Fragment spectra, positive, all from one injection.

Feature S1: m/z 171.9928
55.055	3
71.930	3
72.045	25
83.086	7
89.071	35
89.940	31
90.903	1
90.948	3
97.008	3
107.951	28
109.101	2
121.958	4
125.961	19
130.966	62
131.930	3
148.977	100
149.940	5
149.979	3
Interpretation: Likely inorganic or metal-containing ion. (p = 0.80). RT = 208 s

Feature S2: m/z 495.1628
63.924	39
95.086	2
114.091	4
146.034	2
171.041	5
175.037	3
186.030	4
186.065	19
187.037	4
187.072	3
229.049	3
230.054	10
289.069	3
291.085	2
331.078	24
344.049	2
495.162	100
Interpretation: By mass alone: 114.091 C6H12NO+, 95.086 C7H11+. RT = 210 s

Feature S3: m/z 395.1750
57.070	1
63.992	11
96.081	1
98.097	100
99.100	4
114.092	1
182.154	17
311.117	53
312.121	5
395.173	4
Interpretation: By mass alone: 98.097 C6H12N+. RT = 210 s

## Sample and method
Source: Euphorbiaceae
Acquired on: Q-Exactive Plus
Preparation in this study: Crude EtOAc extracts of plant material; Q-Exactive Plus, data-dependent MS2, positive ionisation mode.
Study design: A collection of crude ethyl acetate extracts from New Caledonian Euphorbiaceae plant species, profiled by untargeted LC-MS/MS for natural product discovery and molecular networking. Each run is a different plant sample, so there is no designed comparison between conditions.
Method: Q-Exactive Plus, ddMS2, positive mode
Setting: New Caledonia
Material: plant crude extract
Extract: ethyl acetate
Study: New Caledonian Euphorbiaceae part1
Repository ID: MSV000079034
